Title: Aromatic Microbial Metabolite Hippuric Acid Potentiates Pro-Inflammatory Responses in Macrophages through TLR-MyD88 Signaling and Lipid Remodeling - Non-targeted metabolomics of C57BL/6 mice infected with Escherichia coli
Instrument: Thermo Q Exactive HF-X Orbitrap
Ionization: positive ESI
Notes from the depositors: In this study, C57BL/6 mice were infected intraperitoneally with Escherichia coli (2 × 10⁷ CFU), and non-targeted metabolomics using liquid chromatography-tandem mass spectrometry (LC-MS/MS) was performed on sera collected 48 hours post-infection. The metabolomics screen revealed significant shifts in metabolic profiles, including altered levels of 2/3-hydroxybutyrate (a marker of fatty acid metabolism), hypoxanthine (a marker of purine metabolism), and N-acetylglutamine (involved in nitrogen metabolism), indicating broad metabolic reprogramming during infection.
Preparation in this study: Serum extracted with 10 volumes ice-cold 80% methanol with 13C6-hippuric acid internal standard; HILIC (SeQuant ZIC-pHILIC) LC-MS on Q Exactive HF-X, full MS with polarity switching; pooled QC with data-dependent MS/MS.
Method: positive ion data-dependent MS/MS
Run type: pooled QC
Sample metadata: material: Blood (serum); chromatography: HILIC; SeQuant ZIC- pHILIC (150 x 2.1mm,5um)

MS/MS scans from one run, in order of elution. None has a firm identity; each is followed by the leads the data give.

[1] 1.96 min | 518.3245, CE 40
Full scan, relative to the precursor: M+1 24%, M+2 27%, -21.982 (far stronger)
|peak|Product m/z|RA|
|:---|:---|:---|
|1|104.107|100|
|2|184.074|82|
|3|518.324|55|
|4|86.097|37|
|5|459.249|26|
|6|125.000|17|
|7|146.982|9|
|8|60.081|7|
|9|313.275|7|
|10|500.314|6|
Probably LPC 16:0, C24H50NO7P, as [M+Na]+. This ion alone may not settle the call.
Annotated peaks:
- 60.081 = C3H10N+
- 86.097 = C5H12N+
- 104.107 = C5H14NO+
- 146.982 = C2H5NaO4P+
- 313.275 = C19H37O3+
- 459.249 = C21H41NaO7P+
- 500.314 = C24H48NNaO6P+
- 518.324 = precursor

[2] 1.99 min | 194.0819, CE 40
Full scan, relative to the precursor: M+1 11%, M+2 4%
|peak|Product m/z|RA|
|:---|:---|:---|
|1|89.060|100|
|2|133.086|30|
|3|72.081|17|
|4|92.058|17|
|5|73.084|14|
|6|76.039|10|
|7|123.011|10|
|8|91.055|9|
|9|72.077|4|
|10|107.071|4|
Tentative composition C10H12NO3+.
Annotated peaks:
- 76.039 = C2H6NO2+
- 89.060 = C4H9O2+
- 91.055 = C7H7+

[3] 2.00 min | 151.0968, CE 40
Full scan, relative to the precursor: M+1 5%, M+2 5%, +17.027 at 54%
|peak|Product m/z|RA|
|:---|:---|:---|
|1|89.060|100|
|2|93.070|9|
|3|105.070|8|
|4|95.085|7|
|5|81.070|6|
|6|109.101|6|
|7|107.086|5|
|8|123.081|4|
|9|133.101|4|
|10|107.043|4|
[M+H]+ of C6H14O4; a weak lead is Triethylene glycol, OCCOCCOCCO or something close to it. Class: Organooxygen compounds.
Candidates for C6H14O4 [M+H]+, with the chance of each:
- Triethylene glycol, OCCOCCOCCO (0.46)
- other (0.54)
Annotated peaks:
- 89.060 = C4H9O2+
